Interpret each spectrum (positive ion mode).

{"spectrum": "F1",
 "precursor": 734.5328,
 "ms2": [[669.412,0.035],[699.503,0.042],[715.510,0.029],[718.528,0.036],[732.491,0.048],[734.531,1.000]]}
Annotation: Ion formula C44H73NNaO6+; adduct and structure open. A better scan would help confirm this. RT 600 s.

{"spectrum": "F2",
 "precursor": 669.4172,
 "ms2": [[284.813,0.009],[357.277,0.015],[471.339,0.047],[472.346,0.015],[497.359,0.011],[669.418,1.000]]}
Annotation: Best ion formula, uncertain: C34H62NaO11+. Another ion of the same compound would help confirm this. RT 605 s.

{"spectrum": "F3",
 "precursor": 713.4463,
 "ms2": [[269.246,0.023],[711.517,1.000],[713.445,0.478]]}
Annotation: Best ion formula, uncertain: C36H66NaO12+. Another ion of the same compound would help confirm this. RT 609 s.

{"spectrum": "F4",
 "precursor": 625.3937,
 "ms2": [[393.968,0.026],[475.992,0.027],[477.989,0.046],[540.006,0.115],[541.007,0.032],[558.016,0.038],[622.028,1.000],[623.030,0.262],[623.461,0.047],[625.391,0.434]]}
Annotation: Best ion formula, uncertain: C32H58NaO10+. Another ion of the same compound would help confirm this. Some main peaks are unassigned, so the spectrum may be mixed. RT 618 s.

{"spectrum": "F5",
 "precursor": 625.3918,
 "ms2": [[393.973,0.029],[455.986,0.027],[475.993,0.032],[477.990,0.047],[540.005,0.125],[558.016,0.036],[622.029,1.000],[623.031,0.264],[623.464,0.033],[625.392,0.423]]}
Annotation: Best ion formula, uncertain: C32H58NaO10+. Another ion of the same compound would help confirm this. Some main peaks are unassigned, so the spectrum may be mixed. RT 620 s.

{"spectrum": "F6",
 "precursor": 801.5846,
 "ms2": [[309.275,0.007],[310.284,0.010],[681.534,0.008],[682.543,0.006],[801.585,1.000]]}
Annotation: Best ion formula, uncertain: C46H82NaO9+. Another ion of the same compound would help confirm this. RT 623 s.

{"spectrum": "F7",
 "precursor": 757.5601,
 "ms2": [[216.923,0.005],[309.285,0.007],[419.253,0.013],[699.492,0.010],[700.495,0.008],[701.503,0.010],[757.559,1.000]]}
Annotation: Best ion formula, uncertain: C44H78NaO8+. Another ion of the same compound would help confirm this. RT 626 s.

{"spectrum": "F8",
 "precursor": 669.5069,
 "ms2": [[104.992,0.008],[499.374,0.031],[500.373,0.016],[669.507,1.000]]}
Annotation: Likely inorganic or metal-containing ion. A better scan would help confirm this. RT 634 s.

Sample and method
Organism: Homo sapiens
Mass spectrometer: maXis
Preparation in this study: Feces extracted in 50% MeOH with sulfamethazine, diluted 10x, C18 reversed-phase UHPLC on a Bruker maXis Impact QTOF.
Method: C18 RP-UHPLC, Bruker maXis Impact
Extract: 50% methanol
Clinical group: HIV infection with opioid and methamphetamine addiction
Treatment: with buffer
Material: feces
Project: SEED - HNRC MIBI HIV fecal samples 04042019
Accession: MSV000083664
